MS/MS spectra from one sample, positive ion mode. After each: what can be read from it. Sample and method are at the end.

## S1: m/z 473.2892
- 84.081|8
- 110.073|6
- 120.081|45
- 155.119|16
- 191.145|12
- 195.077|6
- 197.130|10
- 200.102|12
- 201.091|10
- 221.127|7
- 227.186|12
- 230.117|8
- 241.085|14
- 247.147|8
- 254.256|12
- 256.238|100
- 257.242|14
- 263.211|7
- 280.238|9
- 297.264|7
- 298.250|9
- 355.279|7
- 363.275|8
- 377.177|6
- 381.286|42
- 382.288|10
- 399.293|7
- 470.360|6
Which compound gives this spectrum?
Fragments with one fitting formula: 84.081 C5H10N+. No confident formula. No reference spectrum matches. RT = 4.8 min

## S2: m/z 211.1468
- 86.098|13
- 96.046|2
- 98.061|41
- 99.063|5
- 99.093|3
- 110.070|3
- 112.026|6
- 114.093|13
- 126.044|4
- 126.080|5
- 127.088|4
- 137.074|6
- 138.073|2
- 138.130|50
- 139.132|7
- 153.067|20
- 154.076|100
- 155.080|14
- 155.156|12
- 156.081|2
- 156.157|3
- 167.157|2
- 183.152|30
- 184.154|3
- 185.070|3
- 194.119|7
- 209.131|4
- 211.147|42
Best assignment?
Neutral losses: CO to 183.152. Fragments with one fitting formula: 155.156 C9H19N2+, 138.130 C9H16N+, 114.093 C6H12NO+, 86.098 C5H12N+. No confident formula. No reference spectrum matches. RT = 3.0 min

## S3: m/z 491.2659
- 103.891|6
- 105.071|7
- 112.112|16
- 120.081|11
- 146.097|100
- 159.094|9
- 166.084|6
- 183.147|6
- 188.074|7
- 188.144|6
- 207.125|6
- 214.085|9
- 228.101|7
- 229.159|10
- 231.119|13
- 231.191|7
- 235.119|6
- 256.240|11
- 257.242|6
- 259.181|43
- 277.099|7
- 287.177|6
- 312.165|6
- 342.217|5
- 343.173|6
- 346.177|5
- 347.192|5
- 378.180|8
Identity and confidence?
Fragments with one fitting formula: 112.112 C7H14N+. No confident formula. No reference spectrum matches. RT = 4.8 min

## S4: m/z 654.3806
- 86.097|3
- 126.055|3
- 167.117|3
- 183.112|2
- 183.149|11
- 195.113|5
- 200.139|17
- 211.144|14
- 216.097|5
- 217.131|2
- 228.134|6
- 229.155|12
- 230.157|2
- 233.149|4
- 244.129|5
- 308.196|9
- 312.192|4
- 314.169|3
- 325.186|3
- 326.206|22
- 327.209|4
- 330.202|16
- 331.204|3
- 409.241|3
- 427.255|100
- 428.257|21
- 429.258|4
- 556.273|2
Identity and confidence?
[M+H]+ of C30H51N7O9; a weak lead is CCC(C)C(NC(=O)C(N)CC(N)=O)C(=O)N1CCCC1C(=O)N1CCCC1C(=O)NC(CC(C)C)C(=O)NC(C(=O)O)C(C)O or something close to it. Likely class: Polypeptides. Confidence 0.52. RT = 3.4 min.
Candidates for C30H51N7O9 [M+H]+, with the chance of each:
  CCC(C)C(NC(=O)C(N)CC(N)=O)C(=O)N1CCCC1C(=O)N1CCCC1C(=O)NC(CC(C)C)C(=O)NC(C(=O)O)C(C)O (37%)
  CC(C)CC(NC(=O)C1CCCN1C(=O)C1CCCN1C(=O)C(CC(C)C)NC(=O)C(N)CC(N)=O)C(=O)NC(C(=O)O)C(C)O (6%)
  not listed (57%)
Peaks:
  183.149 = C10H19N2O+
  195.113 = C10H15N2O2+
  200.139 = C9H18N3O2+
  211.144 = C11H19N2O2+
  228.134 = C10H18N3O3+
  229.155 = C11H21N2O3+

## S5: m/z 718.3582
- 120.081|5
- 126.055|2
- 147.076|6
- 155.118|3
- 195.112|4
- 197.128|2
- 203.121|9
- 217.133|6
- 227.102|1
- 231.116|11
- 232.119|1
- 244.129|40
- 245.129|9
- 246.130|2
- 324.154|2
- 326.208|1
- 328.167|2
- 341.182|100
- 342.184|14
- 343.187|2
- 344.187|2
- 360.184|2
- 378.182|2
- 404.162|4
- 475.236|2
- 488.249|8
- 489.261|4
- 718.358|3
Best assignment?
Ion formula probably C34H52N7O8S+. Confidence 0.58. RT = 3.6 min.
Peaks:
  120.081 = C8H10N+
  147.076 = C5H11N2O3+
  203.121 = C9H19N2OS+
  217.133 = C13H17N2O+
  718.358 = C34H52N7O8S+ precursor

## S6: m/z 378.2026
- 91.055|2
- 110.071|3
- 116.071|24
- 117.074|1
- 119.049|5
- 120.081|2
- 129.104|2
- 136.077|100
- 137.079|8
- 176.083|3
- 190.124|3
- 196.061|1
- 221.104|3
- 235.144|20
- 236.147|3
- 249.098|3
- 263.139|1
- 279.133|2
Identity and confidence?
Likely Tyr-Val-Pro, CC(C)C(NC(=O)C(N)Cc1ccc(O)cc1)C(=O)N1CCCC1C(=O)O or a close isomer (C19H27N3O5, [M+H]+). Likely class: Carboxylic acids and derivatives. Confidence 0.79. RT = 2.2 min.
Candidates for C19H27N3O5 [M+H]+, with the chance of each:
  Tyr-Val-Pro, CC(C)C(NC(=O)C(N)Cc1ccc(O)cc1)C(=O)N1CCCC1C(=O)O (79%)
  not listed (21%)
Peaks:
  116.071 = C5H10NO2+
  119.049 = C8H7O+
  136.077 = C8H10NO+
  235.144 = C13H19N2O2+

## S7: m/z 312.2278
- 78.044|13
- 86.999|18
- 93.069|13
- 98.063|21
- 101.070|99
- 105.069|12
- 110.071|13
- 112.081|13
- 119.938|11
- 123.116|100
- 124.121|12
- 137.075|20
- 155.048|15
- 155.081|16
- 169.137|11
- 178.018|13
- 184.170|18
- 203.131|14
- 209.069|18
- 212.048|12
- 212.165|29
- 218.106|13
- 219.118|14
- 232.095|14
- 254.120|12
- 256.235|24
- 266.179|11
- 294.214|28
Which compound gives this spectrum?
Ion formula probably C16H30N3O3+. Another ion of the same compound would help confirm this. RT = 4.6 min

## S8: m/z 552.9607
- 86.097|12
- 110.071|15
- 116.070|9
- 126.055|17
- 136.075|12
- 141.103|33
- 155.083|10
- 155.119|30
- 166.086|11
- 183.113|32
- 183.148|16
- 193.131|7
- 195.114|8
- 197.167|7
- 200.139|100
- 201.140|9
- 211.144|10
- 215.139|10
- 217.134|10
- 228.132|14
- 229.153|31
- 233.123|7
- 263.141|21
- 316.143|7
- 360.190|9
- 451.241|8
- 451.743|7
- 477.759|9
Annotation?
Fragments with one fitting formula: 116.070 C5H10NO2+, 86.097 C5H12N+. No confident formula. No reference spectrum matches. RT = 4.4 min

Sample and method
Source given for the study: environmental samples
MS platform: maXis
Preparation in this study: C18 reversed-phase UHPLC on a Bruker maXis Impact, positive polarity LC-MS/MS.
Material: bacterial isolate
Setting: cave
Study: Cave Bacteria Metabolic Profiling
